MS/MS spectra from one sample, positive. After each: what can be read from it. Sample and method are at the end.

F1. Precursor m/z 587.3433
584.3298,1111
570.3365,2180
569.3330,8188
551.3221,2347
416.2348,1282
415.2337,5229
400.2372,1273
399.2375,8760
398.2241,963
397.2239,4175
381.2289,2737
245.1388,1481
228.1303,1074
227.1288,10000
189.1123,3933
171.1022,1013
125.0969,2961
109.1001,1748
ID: Best ion formula, uncertain: C30H51O11+. Elutes at 5.8 min.
Peaks:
  569.3330 C30H49O10+ loss of H2O
  551.3221 C30H47O9+ loss of 2 H2O
  415.2337 C21H35O8+
  399.2375 C21H35O7+
  397.2239 C21H33O7+
  381.2289 C21H33O6+
  245.1388 C12H21O5+
  227.1288 C12H19O4+
  189.1123 C9H17O4+
  171.1022 C9H15O3+
  125.0969 C8H13O+
  109.1001 C8H13+

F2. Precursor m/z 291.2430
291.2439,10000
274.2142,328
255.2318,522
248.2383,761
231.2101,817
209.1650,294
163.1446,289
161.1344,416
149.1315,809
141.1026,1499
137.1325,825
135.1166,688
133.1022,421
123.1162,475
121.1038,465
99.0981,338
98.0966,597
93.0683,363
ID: C18H31N2O+; most likely C18H30N2O as [M+H]+. No structure assigned. A better scan would help confirm this. (p = 0.75). Elutes at 5.9 min.
Peaks:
  291.2439 C18H31N2O+ precursor
  274.2142 C18H28NO+ loss of NH3
  248.2383 C17H30N+ loss of HNCO
  231.2101 C17H27+ loss of CH4N2O
  209.1650 C12H21N2O+ loss of C6H10
  149.1315 C11H17+
  141.1026 C7H13N2O+
  137.1325 C10H17+
  135.1166 C10H15+
  133.1022 C10H13+
  123.1162 C9H15+
  98.0966 C6H12N+

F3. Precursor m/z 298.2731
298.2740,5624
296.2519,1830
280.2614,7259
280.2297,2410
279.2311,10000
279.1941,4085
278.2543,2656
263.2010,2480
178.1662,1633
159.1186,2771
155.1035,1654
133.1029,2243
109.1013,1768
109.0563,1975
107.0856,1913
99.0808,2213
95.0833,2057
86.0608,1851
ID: The ion is C18H36NO2+. Elutes at 5.1 min.

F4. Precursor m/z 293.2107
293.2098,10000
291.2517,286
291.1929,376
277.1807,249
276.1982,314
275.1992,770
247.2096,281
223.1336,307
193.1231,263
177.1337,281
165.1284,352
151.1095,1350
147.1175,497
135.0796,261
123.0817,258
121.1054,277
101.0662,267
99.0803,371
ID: C18H29O3+; most likely C18H28O3 as [M+H]+. No structure assigned. Elutes at 5.9 min.

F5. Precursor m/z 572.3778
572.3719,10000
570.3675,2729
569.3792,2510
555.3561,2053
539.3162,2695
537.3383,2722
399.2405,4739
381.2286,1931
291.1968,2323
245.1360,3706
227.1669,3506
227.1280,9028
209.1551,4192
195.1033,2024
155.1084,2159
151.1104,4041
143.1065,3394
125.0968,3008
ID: Neutral losses: H2O + NH3 to 537.3383. By mass alone: 125.0968 C8H13O+. Elutes at 6.1 min.

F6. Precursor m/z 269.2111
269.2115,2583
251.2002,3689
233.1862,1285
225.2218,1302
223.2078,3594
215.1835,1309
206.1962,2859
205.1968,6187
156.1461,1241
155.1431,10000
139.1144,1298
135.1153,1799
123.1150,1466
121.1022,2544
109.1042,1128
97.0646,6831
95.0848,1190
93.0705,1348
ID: The ion is C16H29O3+. A better scan would help confirm this. (p = 0.97). Elutes at 6.2 min.
Peaks:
  269.2115 C16H29O3+ precursor
  251.2002 C16H27O2+ loss of H2O
  225.2218 C15H29O+ loss of CO2
  155.1431 C10H19O+
  121.1022 C9H13+
  97.0646 C6H9O+
  95.0848 C7H11+
  93.0705 C7H9+

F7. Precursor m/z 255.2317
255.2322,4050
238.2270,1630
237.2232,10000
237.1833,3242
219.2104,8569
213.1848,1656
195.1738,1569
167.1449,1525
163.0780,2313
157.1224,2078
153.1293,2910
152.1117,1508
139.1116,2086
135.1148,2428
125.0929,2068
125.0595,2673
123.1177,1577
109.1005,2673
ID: The ion is C16H31O2+. Elutes at 6.1 min.

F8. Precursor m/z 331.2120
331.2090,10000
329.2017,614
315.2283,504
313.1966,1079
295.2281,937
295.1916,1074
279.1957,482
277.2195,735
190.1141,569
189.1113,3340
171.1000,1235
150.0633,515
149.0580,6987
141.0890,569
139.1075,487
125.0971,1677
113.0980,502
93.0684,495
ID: Best ion formula, uncertain: C17H31O6+. A better scan would help confirm this. Elutes at 4.9 min.

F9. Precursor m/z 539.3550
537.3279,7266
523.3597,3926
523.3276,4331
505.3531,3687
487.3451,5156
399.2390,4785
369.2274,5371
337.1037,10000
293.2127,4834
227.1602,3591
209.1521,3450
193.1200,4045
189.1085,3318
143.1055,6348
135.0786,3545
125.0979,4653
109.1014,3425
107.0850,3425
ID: By mass alone: 109.1014 C8H13+, 107.0850 C8H11+. Elutes at 5.7 min.

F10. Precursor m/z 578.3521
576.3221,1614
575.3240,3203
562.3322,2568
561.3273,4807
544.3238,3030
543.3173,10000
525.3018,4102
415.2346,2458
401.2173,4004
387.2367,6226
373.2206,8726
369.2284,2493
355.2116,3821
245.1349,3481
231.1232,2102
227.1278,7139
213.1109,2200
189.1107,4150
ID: Best ion formula, uncertain: C28H52NO11+. Elutes at 5.2 min.
Peaks:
  562.3322 C28H50O11+•
  561.3273 C28H49O11+ loss of NH3
  544.3238 C28H48O10+•
  543.3173 C28H47O10+ loss of H2O + NH3
  525.3018 C28H45O9+ loss of 2 H2O + NH3
  415.2346 C21H35O8+
  401.2173 C20H33O8+
  387.2367 C20H35O7+
  373.2206 C19H33O7+
  369.2284 C20H33O6+
  355.2116 C19H31O6+
  231.1232 C11H19O5+
  227.1278 C12H19O4+
  213.1109 C11H17O4+
  189.1107 C9H17O4+

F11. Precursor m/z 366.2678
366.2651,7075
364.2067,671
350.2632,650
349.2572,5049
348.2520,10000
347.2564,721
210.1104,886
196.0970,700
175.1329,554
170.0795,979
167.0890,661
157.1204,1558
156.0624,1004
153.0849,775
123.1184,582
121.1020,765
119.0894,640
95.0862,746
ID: By mass alone: 121.1020 C9H13+, 95.0862 C7H11+. Elutes at 5.1 min.

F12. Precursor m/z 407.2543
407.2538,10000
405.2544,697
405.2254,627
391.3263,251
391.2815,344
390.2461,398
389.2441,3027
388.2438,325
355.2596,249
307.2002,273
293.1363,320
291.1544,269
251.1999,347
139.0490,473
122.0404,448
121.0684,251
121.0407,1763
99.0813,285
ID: Neutral losses: H2O to 389.2441. Formula candidates: C22H35N2O5+, score 0.76. Top candidate: [M+H]+ of C22H34N2O5. If C22H35N2O5+: main product ions: 389.2441 C22H33N2O4+, 307.2002 C17H27N2O3+, 293.1363 C16H21O5+, 251.1999 C16H27O2+, 139.0490 C6H7N2O2+, 121.0407 C6H5N2O+, 99.0813 C6H11O+. Elutes at 5.1 min.

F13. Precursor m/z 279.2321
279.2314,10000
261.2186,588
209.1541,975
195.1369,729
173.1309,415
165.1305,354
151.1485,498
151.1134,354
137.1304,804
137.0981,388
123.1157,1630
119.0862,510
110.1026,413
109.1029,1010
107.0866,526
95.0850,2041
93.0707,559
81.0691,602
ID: The ion is C18H31O2+. Likely class: Fatty Acyls. (p = 1.00). Elutes at 6.1 min.
Peaks:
  279.2314 C18H31O2+ precursor
  209.1541 C13H21O2+ loss of C5H10
  195.1369 C12H19O2+ loss of C6H12
  151.1485 C11H19+
  123.1157 C9H15+
  119.0862 C9H11+
  107.0866 C8H11+
  95.0850 C7H11+
  93.0707 C7H9+
  81.0691 C6H9+

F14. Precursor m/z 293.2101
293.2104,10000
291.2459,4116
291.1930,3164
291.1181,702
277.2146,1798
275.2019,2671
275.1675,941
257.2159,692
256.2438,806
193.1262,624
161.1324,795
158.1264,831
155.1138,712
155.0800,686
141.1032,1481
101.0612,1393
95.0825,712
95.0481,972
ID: Best ion formula, uncertain: C18H29O3+. Elutes at 6.0 min.

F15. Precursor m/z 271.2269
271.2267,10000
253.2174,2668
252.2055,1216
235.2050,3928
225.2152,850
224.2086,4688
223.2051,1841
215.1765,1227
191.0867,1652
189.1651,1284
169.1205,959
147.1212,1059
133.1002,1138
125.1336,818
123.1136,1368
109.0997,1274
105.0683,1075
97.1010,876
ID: Best ion formula, uncertain: C16H31O3+. A better scan would help confirm this. Elutes at 6.1 min.

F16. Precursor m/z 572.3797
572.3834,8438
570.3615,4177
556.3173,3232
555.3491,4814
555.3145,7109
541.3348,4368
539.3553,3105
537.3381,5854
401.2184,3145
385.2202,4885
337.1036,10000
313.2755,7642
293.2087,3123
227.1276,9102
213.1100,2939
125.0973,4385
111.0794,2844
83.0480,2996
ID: Neutral losses: CH5N to 541.3348. Elutes at 5.7 min.

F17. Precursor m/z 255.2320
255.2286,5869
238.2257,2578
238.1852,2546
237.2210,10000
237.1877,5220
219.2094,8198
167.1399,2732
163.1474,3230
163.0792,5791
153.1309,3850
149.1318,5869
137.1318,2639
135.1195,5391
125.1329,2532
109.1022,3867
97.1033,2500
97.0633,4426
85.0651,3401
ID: Neutral losses: H2O to 237.2210. Formula candidates: C16H31O2+, score 0.78. If C16H31O2+: assigned ions: 237.2210 C16H29O+, 219.2094 C16H27+, 137.1318 C10H17+, 125.1329 C9H17+, 109.1022 C8H13+, 85.0651 C5H9O+. Elutes at 6.1 min.

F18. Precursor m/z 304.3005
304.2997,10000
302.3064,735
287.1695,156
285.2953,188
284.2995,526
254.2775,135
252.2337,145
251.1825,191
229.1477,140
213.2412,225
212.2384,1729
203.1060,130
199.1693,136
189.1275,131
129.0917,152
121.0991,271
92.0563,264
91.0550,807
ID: [M]+ of C21H38N; a weak lead is Benzododecinium, CCCCCCCCCCCC[N+](C)(C)Cc1ccccc1 or something close to it. Likely class: Benzene and substituted derivatives. (p = 0.60). Elutes at 6.0 min.
Peaks:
  304.2997 C21H38N+ precursor
  212.2384 C14H30N+ loss of C7H8
  91.0550 C7H7+
Candidates, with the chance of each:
  Benzododecinium, CCCCCCCCCCCC[N+](C)(C)Cc1ccccc1 as [M]+ (60%)
  N-benzyltetradecan-1-amine, CCCCCCCCCCCCCCNCc1ccccc1 as [M+H]+ (6%)
  N-benzyl-N-methyltridecan-1-amine, CCCCCCCCCCCCCN(C)Cc1ccccc1 as [M+H]+ (in silico) (3%)
  none of these (31%)

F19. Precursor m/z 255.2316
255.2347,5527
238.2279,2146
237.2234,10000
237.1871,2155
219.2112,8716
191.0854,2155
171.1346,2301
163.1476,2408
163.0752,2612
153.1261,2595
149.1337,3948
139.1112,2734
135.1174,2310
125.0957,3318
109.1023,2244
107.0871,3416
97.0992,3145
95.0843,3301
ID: Neutral losses: 2 H2O to 219.2112. By mass alone: 109.1023 C8H13+. Elutes at 6.0 min.

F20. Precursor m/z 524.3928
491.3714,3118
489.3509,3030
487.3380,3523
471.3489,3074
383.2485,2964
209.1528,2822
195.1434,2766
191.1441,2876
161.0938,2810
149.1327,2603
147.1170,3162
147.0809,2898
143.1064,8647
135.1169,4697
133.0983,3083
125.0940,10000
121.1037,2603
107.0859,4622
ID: Best ion formula, uncertain: C30H54NO6+. (p = 0.58). Elutes at 6.1 min.
Peaks:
  471.3489 C30H47O4+ loss of 2 H2O + NH3
  209.1528 C13H21O2+
  191.1441 C13H19O+
  149.1327 C11H17+
  147.1170 C11H15+
  147.0809 C10H11O+
  143.1064 C8H15O2+
  135.1169 C10H15+
  107.0859 C8H11+

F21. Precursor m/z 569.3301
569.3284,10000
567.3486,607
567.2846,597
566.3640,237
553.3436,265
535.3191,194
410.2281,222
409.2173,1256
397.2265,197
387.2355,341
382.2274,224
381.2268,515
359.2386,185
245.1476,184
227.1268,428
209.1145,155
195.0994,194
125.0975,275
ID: Best ion formula, uncertain: C28H50NaO10+. Elutes at 5.3 min.
Peaks:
  569.3284 C28H50NaO10+ precursor
  409.2173 C20H34NaO7+
  359.2386 C17H36NaO6+
  209.1145 C10H18NaO3+
  195.0994 C9H16NaO3+

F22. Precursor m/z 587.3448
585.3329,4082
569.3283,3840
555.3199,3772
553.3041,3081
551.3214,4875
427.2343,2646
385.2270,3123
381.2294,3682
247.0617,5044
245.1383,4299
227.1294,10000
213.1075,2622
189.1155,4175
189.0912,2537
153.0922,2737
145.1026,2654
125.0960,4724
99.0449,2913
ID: Neutral losses: CH4O to 555.3199, 2 H2O to 551.3214. By mass alone: 99.0449 C5H7O2+. Elutes at 5.5 min.

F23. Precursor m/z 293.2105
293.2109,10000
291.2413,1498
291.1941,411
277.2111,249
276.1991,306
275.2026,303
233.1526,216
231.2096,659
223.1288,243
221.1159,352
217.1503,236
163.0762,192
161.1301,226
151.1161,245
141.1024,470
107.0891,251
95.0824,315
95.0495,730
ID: Best ion formula, uncertain: C18H29O3+. Elutes at 5.9 min.

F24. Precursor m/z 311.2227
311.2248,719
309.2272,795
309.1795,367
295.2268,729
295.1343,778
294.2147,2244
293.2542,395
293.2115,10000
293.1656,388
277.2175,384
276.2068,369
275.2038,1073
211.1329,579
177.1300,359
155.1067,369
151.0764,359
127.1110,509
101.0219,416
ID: C18H31O4+; most likely C18H30O4 as [M+H]+. No structure assigned. (p = 0.83). Elutes at 5.9 min.
Peaks:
  311.2248 C18H31O4+ precursor
  293.2115 C18H29O3+ loss of H2O
  211.1329 C12H19O3+
  127.1110 C8H15O+
Candidates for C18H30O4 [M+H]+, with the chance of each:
  Plymuthipyranone B, CCCCCCCCCC1CC(=O)C(=C(O)CCC)C(=O)O1 (12%)
  5-hydroxy-2-(1-hydroxydodecylidene)cyclohexane-1,3-dione, CCCCCCCCCCCC(O)=C1C(=O)CC(O)CC1=O (4%)
  none of these (84%)

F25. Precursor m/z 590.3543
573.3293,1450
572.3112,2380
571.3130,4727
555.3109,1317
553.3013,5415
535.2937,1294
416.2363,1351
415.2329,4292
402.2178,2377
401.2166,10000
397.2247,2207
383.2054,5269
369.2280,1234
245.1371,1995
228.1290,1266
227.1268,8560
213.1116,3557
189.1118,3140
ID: C29H52NO11+; most likely C29H48O11 as [M+NH4]+. No structure assigned. (p = 0.79). Elutes at 5.3 min.
Peaks:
  573.3293 C29H49O11+ loss of NH3
  415.2329 C21H35O8+
  401.2166 C20H33O8+
  397.2247 C21H33O7+
  383.2054 C20H31O7+
  369.2280 C20H33O6+
  245.1371 C12H21O5+
  227.1268 C12H19O4+
  213.1116 C11H17O4+
  189.1118 C9H17O4+

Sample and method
Organism listed for the study: Homo sapiens
Mass spectrometer: maXis
Preparation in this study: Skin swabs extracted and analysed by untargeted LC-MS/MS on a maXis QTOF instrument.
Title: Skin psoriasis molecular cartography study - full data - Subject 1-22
